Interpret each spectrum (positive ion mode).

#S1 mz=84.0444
56.0498 24 C3H6N+ (loss of CO)
59.0416 4
84.0444 100 C4H6NO+ (precursor)
Interpretation: Ion C4H6NO+, likely [M+H]+ of C4H5NO; structure open. This scan alone may not settle the call. Eluted at 6.2 min.

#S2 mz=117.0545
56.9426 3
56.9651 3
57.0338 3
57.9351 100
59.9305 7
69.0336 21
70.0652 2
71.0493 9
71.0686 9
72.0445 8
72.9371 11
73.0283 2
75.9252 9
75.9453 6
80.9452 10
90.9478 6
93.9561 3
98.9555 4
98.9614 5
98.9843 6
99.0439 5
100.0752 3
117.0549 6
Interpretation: Ion C5H9O3+, likely [M+H]+ of C5H8O3; structure open. Eluted at 6.2 min.

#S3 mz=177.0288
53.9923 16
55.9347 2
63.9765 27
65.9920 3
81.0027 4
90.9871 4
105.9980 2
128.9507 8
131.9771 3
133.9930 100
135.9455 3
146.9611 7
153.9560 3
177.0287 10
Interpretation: Reads as inorganic or metal-containing ion. Eluted at 6.3 min.

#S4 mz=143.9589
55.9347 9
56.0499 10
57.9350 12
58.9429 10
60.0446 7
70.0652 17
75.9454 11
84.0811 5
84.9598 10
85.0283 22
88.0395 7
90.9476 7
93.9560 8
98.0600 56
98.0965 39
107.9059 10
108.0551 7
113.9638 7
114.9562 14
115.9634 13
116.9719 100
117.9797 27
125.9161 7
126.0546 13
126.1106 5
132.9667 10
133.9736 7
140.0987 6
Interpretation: Reads as inorganic or metal-containing ion. Eluted at 6.3 min.

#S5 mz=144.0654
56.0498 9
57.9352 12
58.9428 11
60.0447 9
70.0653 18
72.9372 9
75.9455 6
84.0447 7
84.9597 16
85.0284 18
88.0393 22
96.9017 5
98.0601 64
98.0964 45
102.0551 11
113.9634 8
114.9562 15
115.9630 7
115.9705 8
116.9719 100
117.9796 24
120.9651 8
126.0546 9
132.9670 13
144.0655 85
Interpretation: Composition C6H10NO3+; not identified further. Eluted at 6.3 min.

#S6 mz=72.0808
53.0389 3
55.0546 70 C4H7+ (loss of NH3)
56.0497 3
57.0576 22
72.0808 100 C4H10N+ (precursor)
Interpretation: Composition C4H10N+; not identified further. Eluted at 6.3 min.

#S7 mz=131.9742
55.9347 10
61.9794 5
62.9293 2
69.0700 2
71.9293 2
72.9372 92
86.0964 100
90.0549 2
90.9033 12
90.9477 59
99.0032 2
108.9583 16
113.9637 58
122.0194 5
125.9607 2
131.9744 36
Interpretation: Probably not a sample metabolite as such: iron adduct ion, FeC2H6NO2+. Eluted at 6.3 min.

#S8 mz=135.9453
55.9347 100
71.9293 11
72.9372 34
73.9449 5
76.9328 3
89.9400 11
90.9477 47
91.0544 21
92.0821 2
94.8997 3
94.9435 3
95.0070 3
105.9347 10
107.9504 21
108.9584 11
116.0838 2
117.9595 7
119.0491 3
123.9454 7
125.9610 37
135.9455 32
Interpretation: Reads as inorganic or metal-containing ion. Eluted at 6.3 min.

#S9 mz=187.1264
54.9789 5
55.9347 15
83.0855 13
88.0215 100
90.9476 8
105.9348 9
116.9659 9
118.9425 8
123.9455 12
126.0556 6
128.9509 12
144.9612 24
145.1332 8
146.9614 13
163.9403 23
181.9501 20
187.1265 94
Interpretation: Composition C9H19N2S+; not identified further. This scan alone may not settle the call. Eluted at 6.3 min.

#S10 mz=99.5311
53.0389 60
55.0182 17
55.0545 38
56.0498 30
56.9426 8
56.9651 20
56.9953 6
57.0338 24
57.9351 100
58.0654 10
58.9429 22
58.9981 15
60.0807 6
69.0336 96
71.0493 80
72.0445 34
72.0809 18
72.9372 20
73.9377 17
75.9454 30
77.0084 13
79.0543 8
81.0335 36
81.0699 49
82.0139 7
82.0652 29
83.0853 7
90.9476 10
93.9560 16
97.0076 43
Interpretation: No confident formula. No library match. Eluted at 6.4 min.

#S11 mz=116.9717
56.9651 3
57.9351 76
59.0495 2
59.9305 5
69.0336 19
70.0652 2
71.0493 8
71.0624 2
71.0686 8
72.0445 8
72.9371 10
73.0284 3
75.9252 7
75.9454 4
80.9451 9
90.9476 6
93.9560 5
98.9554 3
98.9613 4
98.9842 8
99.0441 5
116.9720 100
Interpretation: Reads as inorganic or metal-containing ion. Eluted at 6.4 min.

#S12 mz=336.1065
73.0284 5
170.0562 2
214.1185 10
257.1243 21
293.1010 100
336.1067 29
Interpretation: Tentative composition C14H19NNaO7+. This ion alone may not settle the call. Eluted at 6.4 min.

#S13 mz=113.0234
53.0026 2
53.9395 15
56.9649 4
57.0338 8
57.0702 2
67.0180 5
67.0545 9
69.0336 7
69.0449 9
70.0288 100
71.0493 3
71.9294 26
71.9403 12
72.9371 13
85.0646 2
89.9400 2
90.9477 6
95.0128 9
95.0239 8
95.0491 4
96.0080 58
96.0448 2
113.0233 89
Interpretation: Ion C5H5O3+, likely [M+H]+ of C5H4O3; structure open. Eluted at 6.4 min.

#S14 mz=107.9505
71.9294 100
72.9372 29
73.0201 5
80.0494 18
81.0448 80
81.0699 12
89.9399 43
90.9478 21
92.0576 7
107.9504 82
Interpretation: Reads as inorganic or metal-containing ion. Eluted at 6.4 min.

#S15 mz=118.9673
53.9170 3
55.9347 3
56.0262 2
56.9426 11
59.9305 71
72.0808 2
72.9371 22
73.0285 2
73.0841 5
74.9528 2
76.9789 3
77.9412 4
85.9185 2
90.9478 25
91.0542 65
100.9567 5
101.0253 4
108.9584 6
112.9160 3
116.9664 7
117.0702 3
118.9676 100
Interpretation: Reads as inorganic or metal-containing ion. Eluted at 6.4 min.

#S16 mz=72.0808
53.0390 3
55.0546 63 C4H7+ (loss of NH3)
56.0498 3 C3H6N+ (loss of CH4)
57.0576 23
72.0808 100 C4H10N+ (precursor)
Interpretation: Ion C4H10N+, likely [M+H]+ of C4H9N; structure open. Eluted at 6.4 min.
Ranked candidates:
- 0.19 Pyrrolidine, C1CCNC1 as [M+H]+
- 0.05 1-amino-2-methylpropan-2-ol, CC(C)(O)CN as [M+H-H2O]+
- 0.76 other

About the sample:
Source: Homo sapiens
Method: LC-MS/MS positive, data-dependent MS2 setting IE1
Material: cord serum
Title: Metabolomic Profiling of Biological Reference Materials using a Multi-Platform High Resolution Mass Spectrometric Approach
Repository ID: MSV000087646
